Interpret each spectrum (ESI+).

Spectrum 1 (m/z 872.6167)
[125.027 (I=35), 147.015 (I=67), 184.112 (I=999) = C13H14N+, 599.486 (I=24), 621.581 (I=212) = C40H77O4+, 689.622 (I=22), 745.499 (I=91), 804.540 (I=112) = C50H77O6P+•, 804.908 (I=40)]
What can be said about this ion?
Ion formula probably C51H87NO8P+. Retention time: 23.3 min.

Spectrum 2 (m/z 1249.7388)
[225.987 (I=37), 389.040 (I=34), 723.534 (I=21), 724.605 (I=30), 731.120 (I=25), 884.651 (I=186), 885.217 (I=23), 885.653 (I=419) = C50H90N2NaO9+, 886.686 (I=999), 887.503 (I=26), 1047.617 (I=29), 1047.944 (I=29), 1048.723 (I=342)]
Identity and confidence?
Tentatively CCCCCCCCCCCCCC=CC(O)C(COC1OC(CO)C(OC2OC(CO)C(OC3OC(CO)C(O)C(O)C3NC(C)=O)C(OC3OC(CO)C(O)C(O)C3O)C2O)C(O)C1O)NC(=O)CCCCCCCCCCCCCCC or a related isomer (C60H110N2O23, [M+Na]+). Likely class: Sphingolipids. This scan alone may not settle the call. Estimated probability 0.52. Retention time: 23.2 min.

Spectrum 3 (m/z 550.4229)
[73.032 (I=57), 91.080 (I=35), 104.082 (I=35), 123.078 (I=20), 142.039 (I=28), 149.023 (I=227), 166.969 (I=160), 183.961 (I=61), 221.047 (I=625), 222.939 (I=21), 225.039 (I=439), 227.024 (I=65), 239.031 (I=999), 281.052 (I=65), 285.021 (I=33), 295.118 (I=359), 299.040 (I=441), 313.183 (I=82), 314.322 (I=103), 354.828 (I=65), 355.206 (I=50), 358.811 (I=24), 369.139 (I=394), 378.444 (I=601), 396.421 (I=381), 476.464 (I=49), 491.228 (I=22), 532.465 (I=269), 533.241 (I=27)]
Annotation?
Ion formula probably C29H61NO6P+. Retention time: 23.2 min.

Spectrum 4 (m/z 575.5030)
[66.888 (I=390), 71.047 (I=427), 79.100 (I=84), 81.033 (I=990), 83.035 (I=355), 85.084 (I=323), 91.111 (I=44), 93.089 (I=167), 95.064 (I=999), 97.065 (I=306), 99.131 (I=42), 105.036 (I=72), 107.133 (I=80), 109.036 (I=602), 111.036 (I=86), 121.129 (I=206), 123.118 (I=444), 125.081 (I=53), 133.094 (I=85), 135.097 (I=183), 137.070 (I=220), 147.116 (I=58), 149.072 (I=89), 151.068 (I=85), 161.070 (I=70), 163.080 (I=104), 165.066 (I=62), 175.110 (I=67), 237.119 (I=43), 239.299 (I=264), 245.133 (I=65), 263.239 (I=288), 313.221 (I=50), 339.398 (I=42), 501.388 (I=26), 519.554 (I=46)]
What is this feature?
Ion formula C37H67O4+; adduct and structure open. This scan alone may not settle the call. Retention time: 23.3 min.

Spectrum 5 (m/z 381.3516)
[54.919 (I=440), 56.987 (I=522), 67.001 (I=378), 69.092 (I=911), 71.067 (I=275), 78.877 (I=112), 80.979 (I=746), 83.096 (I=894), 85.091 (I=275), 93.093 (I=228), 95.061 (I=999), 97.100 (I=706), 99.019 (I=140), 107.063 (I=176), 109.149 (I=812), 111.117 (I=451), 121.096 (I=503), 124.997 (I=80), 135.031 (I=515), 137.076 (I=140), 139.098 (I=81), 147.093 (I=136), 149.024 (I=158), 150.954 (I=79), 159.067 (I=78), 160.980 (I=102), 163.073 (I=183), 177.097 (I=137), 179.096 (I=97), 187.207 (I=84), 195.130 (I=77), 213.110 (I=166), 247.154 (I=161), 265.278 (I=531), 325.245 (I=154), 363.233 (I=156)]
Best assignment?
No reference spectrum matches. Formula: undetermined. Retention time: 23.2 min.

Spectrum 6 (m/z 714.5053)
[70.938 (I=35), 80.943 (I=39), 85.080 (I=30), 85.984 (I=195), 95.055 (I=56), 97.112 (I=38), 108.995 (I=24), 120.993 (I=22), 133.128 (I=50), 146.933 (I=779), 183.990 (I=854), 185.195 (I=82), 225.090 (I=30), 262.182 (I=64), 264.274 (I=42), 269.269 (I=22), 285.250 (I=22), 339.325 (I=63) = C22H43O2+, 401.377 (I=25), 413.117 (I=50), 426.090 (I=32), 429.495 (I=37), 454.179 (I=24), 478.482 (I=22), 483.000 (I=23), 509.565 (I=556) = C35H73O+, 516.407 (I=31), 530.994 (I=25), 531.454 (I=999), 541.840 (I=31), 542.210 (I=21), 551.450 (I=25), 565.495 (I=23), 584.420 (I=26), 655.497 (I=647), 656.621 (I=44)]
What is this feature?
Likely the lipid PC 29:0 (C37H74NO8P, [M+Na]+). This ion alone may not settle the call. Estimated probability 0.79. Retention time: 23.2 min.

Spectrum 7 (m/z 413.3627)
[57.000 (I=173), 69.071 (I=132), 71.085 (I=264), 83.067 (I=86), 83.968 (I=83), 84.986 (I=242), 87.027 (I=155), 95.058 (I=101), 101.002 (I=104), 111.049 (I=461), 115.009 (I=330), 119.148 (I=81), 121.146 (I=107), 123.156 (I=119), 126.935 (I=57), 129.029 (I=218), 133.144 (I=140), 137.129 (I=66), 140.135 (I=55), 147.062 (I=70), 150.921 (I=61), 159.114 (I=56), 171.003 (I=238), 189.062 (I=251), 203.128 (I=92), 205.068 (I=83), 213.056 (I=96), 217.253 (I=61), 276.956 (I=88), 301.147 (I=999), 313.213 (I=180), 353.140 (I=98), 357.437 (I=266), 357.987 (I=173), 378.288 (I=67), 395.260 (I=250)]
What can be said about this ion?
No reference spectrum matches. Formula: undetermined. Retention time: 23.2 min.

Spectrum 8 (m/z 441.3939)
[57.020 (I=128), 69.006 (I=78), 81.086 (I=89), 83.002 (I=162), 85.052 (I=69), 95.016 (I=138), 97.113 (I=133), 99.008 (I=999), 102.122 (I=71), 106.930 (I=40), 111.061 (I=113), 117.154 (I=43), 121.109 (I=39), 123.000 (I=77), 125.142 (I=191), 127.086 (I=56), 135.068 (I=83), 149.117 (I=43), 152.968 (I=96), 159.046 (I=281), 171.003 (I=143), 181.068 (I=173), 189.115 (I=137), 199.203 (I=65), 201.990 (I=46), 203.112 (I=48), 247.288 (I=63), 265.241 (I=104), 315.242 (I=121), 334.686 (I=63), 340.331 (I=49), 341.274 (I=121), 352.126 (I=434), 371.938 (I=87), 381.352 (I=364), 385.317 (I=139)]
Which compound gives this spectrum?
Ion formula probably C27H53O4+. Retention time: 23.2 min.

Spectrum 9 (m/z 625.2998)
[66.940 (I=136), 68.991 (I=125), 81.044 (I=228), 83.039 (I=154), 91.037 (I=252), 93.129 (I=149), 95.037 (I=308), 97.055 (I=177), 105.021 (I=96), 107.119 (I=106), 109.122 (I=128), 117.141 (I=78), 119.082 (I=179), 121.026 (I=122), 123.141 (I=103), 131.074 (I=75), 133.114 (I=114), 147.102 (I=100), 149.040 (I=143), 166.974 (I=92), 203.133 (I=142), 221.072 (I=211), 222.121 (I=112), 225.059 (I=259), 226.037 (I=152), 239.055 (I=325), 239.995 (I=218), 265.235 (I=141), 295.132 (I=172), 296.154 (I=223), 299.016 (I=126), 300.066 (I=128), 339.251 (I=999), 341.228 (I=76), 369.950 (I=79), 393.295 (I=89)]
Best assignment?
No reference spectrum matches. Formula: undetermined. Retention time: 23.2 min.

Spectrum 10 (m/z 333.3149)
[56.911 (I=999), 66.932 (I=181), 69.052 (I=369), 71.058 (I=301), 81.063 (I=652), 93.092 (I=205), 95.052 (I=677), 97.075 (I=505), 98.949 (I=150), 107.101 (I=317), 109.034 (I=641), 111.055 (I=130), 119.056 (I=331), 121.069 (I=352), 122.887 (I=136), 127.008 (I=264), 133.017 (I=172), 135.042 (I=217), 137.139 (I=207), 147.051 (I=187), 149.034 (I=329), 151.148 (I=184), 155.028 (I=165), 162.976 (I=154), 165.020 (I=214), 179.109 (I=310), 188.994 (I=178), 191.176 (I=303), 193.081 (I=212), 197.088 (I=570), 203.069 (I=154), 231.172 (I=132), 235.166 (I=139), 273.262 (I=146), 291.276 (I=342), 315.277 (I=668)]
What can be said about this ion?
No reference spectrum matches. Formula: undetermined. Retention time: 23.2 min.

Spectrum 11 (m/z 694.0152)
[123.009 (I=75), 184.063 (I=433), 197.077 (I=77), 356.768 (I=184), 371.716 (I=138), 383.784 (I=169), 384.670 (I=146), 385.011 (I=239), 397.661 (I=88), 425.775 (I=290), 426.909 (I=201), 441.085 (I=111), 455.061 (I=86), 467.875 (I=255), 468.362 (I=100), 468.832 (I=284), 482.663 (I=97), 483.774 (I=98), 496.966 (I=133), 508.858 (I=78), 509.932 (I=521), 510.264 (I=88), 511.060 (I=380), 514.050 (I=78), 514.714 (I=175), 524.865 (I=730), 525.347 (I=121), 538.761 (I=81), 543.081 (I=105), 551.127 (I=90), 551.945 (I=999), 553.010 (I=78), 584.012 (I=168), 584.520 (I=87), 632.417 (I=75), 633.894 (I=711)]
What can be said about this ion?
Reads as inorganic or metal-containing ion. Estimated probability 0.65. Retention time: 23.3 min.

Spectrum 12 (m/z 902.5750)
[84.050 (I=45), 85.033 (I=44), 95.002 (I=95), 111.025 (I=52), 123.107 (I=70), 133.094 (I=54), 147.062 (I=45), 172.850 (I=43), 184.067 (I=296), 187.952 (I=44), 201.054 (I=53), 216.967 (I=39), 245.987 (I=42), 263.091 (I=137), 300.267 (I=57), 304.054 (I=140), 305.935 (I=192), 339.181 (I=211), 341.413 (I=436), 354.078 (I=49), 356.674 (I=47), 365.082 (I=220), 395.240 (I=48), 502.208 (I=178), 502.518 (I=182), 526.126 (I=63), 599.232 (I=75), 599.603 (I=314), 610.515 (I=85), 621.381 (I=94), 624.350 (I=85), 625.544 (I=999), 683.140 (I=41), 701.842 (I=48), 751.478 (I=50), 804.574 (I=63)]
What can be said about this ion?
Ion formula probably C47H85NO13P+. This scan alone may not settle the call. Retention time: 23.3 min.

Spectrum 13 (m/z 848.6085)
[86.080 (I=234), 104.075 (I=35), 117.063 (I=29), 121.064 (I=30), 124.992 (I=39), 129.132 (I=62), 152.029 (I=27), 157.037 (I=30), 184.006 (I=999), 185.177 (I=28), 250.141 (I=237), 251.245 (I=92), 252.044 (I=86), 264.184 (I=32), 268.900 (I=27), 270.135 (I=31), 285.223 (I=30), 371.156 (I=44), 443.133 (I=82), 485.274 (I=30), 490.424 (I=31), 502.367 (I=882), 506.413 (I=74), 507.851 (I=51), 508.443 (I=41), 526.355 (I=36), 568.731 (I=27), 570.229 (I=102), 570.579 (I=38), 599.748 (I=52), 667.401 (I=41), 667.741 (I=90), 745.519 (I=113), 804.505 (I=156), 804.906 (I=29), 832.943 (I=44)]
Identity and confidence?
Ion formula C45H86NO13+; adduct and structure open. This scan alone may not settle the call. Retention time: 23.3 min.

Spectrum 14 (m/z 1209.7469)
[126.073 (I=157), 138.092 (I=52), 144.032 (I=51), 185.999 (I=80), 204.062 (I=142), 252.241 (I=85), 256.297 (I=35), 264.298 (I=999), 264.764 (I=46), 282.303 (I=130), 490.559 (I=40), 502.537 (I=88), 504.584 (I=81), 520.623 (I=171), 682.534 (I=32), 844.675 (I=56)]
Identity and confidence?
Ion formula probably C60H109N2O22+. This ion alone may not settle the call. Some main peaks are unassigned, so the spectrum may be mixed. Retention time: 23.3 min.

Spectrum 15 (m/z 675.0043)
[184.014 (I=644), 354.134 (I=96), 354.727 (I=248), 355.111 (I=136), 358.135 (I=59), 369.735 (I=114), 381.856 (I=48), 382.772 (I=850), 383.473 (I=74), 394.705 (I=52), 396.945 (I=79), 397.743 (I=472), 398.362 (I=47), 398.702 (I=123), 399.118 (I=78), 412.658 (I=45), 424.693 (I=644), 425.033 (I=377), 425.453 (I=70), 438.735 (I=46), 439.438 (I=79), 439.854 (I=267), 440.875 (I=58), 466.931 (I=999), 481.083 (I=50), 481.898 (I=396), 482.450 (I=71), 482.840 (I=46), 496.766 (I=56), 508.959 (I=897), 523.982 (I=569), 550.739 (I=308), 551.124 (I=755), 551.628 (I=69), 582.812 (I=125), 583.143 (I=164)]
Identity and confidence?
Reads as inorganic or metal-containing ion. Estimated probability 0.65. Retention time: 23.2 min.

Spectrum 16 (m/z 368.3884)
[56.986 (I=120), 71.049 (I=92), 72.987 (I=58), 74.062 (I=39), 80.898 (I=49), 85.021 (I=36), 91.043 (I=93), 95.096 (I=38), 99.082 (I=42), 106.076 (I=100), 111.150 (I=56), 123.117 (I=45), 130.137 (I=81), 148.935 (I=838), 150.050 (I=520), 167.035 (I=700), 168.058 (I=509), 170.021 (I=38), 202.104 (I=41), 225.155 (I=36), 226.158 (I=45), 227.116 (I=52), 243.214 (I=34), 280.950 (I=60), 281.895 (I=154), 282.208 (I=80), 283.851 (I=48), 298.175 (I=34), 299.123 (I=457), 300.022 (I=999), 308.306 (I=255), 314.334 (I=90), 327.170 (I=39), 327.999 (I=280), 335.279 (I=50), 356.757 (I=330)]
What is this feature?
Reads as siloxane background ion. This scan alone may not settle the call. Estimated probability 0.93. Retention time: 23.2 min.

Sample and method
Sample origin: Homo sapiens
Instrument: Orbitrap Eclipse
Study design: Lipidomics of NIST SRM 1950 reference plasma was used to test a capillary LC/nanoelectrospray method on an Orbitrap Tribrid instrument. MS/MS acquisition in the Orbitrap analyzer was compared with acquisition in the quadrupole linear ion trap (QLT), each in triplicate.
Method: MS/MS in quadrupole linear ion trap
Material: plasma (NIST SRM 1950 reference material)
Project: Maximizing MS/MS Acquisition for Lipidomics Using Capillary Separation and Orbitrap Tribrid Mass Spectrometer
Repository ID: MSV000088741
